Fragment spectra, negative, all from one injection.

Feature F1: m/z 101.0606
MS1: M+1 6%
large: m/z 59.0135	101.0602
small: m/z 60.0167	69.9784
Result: Ion formula probably C5H9O2-. Retention 0.5 min. Collision energy 35.
Peaks: 101.0602 = precursor; 59.0135 = C2H3O2-

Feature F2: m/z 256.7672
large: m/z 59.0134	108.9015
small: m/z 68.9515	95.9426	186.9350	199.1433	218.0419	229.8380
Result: Reads as inorganic or metal-containing ion. Retention 0.3 min. Collision energy 35.

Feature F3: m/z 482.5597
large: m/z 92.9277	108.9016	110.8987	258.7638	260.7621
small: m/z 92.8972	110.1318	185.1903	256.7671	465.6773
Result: Reads as inorganic or metal-containing ion. Retention 0.2 min. Collision energy 35.

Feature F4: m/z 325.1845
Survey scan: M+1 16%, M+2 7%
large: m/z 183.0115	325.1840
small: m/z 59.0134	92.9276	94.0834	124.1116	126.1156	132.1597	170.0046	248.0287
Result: [M-H]- of C18H30O3S; a weak lead is Dodecylbenzenesulfonic acid, CCCCCCCCCCCCc1ccc(S(=O)(=O)O)cc1 or something close to it. Retention 0.5 min. Collision energy 35.
Chance of each structure for C18H30O3S [M-H]-: 0.47 Dodecylbenzenesulfonic acid, CCCCCCCCCCCCc1ccc(S(=O)(=O)O)cc1; 0.05 4-dodecan-3-ylbenzenesulfonic acid, CCCCCCCCCC(CC)c1ccc(S(=O)(=O)O)cc1; 0.48 something else
Peaks: 325.1840 = precursor; 183.0115 = C8H7O3S-; 170.0046 = C7H6O3S-•; 59.0134 = C2H3O2-

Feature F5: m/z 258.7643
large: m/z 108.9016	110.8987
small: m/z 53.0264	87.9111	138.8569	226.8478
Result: Reads as inorganic or metal-containing ion. Retention 0.4 min. Collision energy 35.

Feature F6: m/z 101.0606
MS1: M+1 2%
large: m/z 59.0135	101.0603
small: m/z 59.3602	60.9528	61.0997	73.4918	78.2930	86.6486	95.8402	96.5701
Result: Composition C5H9O2-; not identified further. This scan alone may not settle the call. Retention 0.3 min. Collision energy 35.
Peaks: 101.0603 = precursor; 59.0135 = C2H3O2-

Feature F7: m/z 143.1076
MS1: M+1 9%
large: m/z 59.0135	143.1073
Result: Likely formula C8H16O2 ([M-H]-, ion C8H15O2-). This scan alone may not settle the call. Retention 0.4 min. Collision energy 35.
Chance of each structure for C8H16O2 [M-H]-: 0.22 Hexyl acetate, CCCCCCOC(C)=O; 0.78 something else
Peaks: 143.1073 = precursor; 59.0135 = C2H3O2-

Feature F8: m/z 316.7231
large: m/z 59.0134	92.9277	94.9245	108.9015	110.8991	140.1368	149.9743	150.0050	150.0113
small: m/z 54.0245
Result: Reads as inorganic or metal-containing ion. Retention 0.3 min. Collision energy 35.

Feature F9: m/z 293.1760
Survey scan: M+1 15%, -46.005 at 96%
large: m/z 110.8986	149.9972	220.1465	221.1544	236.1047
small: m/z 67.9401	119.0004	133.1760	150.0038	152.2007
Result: Composition C17H25O4-; not identified further. This scan alone may not settle the call. Retention 0.3 min. Collision energy 35.
Peaks: 236.1047 = C13H16O4-•; 221.1544 = C14H21O2-; 220.1465 = C14H20O2-•

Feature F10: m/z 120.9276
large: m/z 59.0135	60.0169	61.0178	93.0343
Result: Unassigned. The spectrum may be mixed. Retention 0.2 min. Collision energy 35.

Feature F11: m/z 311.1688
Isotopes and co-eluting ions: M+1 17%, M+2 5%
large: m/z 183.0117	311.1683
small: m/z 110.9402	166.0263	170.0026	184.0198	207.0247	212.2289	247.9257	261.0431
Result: Likely formula C17H28O3S ([M-H]-, ion C17H27O3S-). This scan alone may not settle the call. Retention 0.4 min. Collision energy 35.
Chance of each structure for C17H28O3S [M-H]-: 0.17 C11-LAS, CCCCCCC(CCCC)c1ccc(S(=O)(=O)O)cc1; 0.08 4-undecan-3-ylbenzenesulfonic acid, CCCCCCCCC(CC)c1ccc(S(=O)(=O)O)cc1; 0.03 4-undecylbenzenesulfonic acid, CCCCCCCCCCCc1ccc(S(=O)(=O)O)cc1; 0.72 something else
Peaks: 311.1683 = precursor; 184.0198 = C8H8O3S-•; 183.0117 = C8H7O3S-

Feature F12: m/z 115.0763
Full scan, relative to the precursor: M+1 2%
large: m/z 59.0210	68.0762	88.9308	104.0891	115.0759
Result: Ion formula probably C6H11O2-. This scan alone may not settle the call. Much of the strong signal is not assigned to this ion. Retention 0.3 min. Collision energy 35.

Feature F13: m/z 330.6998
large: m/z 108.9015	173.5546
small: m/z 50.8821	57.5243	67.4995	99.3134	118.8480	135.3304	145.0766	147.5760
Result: Reads as inorganic or metal-containing ion. This scan alone may not settle the call. Retention 0.2 min. Collision energy 35.

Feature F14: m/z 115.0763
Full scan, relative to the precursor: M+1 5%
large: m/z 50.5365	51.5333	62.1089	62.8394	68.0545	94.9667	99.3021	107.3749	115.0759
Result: Ion formula probably C6H11O2-. This scan alone may not settle the call. Much of the strong signal is not assigned to this ion. Retention 0.5 min. Collision energy 35.

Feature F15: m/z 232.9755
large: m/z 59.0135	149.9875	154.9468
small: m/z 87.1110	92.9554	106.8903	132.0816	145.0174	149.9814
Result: No confident match or formula. The spectrum may be mixed. Retention 0.3 min. Collision energy 35.

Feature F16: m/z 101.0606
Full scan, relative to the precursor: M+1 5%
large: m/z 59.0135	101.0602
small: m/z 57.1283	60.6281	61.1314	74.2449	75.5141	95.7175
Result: Composition C5H9O2-; not identified further. This scan alone may not settle the call. Retention 0.3 min. Collision energy 35.
Peaks: 101.0602 = precursor; 59.0135 = C2H3O2-

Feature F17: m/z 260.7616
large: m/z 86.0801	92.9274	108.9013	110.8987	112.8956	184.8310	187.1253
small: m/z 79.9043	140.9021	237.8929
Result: Reads as inorganic or metal-containing ion. This scan alone may not settle the call. Retention 0.3 min. Collision energy 35.

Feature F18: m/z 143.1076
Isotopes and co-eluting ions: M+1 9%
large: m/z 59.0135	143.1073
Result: Likely formula C8H16O2 ([M-H]-, ion C8H15O2-). Retention 0.5 min. Collision energy 35.
Chance of each structure for C8H16O2 [M-H]-: 0.25 Hexyl acetate, CCCCCCOC(C)=O; 0.75 something else
Peaks: 143.1073 = precursor; 59.0135 = C2H3O2-

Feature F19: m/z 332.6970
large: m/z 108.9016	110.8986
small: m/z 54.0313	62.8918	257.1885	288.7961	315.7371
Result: Reads as inorganic or metal-containing ion. Retention 0.5 min. Collision energy 35.

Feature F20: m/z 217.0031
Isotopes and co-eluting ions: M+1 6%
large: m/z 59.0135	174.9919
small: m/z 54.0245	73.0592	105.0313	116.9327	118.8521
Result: Precursor loses C2H2O to 174.9919. Formula candidates: C4H11O6P2- (score 0.08, explains 31%). Retention 0.5 min. Collision energy 35.

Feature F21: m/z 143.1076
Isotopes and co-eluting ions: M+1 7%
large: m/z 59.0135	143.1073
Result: Likely formula C8H16O2 ([M-H]-, ion C8H15O2-). Retention 0.2 min. Collision energy 35.
Chance of each structure for C8H16O2 [M-H]-: 0.25 Hexyl acetate, CCCCCCOC(C)=O; 0.75 something else
Peaks: 143.1073 = precursor; 59.0135 = C2H3O2-

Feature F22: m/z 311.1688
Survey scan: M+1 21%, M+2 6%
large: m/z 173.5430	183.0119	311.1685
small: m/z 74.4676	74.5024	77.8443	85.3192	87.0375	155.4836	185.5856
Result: Composition C17H27O3S-; not identified further. This scan alone may not settle the call. Retention 0.3 min. Collision energy 35.

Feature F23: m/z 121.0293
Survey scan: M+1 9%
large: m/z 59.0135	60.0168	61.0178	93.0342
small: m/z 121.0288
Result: Likely formula C7H6O2 ([M-H]-, ion C7H5O2-). Retention 0.3 min. Collision energy 35.

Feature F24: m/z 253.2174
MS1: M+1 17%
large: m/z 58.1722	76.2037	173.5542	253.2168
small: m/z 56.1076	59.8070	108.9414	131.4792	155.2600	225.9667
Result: Ion formula probably C16H29O2-. This scan alone may not settle the call. Much of the strong signal is not assigned to this ion. Retention 0.5 min. Collision energy 35.

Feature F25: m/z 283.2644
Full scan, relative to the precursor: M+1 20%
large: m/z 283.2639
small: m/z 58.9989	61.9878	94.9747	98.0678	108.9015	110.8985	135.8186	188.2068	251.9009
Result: Ion formula probably C18H35O2-. Retention 0.2 min. Collision energy 35.

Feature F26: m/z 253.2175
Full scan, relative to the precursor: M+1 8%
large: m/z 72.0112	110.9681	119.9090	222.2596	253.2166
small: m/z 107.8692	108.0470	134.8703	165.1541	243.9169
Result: Ion formula probably C16H29O2-. Much of the strong signal is not assigned to this ion. Retention 0.2 min. Collision energy 35.

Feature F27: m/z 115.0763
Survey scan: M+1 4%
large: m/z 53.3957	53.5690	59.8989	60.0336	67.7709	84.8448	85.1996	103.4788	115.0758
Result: Ion formula probably C6H11O2-. This scan alone may not settle the call. Much of the strong signal is not assigned to this ion. Retention 0.2 min. Collision energy 35.

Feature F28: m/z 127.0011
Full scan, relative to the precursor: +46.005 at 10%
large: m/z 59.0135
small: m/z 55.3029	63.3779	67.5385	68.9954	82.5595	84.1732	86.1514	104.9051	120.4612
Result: Ion formula probably C3H2F3O2-. This scan alone may not settle the call. Much of the strong signal is not assigned to this ion. Retention 0.4 min. Collision energy 35.

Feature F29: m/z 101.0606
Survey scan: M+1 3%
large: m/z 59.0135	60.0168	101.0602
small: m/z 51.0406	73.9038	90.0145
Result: Composition C5H9O2-; not identified further. This scan alone may not settle the call. Retention 0.2 min. Collision energy 35.
Peaks: 101.0602 = precursor; 59.0135 = C2H3O2-

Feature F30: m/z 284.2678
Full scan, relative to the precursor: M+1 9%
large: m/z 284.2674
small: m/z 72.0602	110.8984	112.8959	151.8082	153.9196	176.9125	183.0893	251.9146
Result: Ion formula probably C18H35O2-. What was isolated is the M+1 isotope of that ion. Retention 0.4 min. Collision energy 35.

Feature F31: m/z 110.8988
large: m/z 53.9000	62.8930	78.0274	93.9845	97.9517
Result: Reads as inorganic or metal-containing ion. Retention 0.4 min. Collision energy 35.

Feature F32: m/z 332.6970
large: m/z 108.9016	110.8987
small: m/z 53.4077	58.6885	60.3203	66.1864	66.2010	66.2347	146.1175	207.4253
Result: Reads as inorganic or metal-containing ion. This scan alone may not settle the call. Retention 0.3 min. Collision energy 35.

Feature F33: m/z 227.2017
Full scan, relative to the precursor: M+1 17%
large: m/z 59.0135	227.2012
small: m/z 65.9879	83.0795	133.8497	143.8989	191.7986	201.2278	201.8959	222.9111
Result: Likely formula C14H28O2 ([M-H]-, ion C14H27O2-). Retention 0.2 min. Collision energy 35.

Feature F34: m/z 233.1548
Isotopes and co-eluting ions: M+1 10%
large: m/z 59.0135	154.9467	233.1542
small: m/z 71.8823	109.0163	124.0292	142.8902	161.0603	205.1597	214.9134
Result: Likely formula C15H22O2 ([M-H]-, ion C15H21O2-). Retention 0.5 min. Collision energy 35.
Peaks: 233.1542 = precursor; 205.1597 = C14H21O-; 161.0603 = C10H9O2-; 59.0135 = C2H3O2-

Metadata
Organism or sample type: Vibrio cholerae
MS platform: Thermo Fusion Orbitrap
Sample: genotype: wild type; method: hilic neg; strain: N16961 background; material: bacterial cells; sample source: Bacterial origin
Title: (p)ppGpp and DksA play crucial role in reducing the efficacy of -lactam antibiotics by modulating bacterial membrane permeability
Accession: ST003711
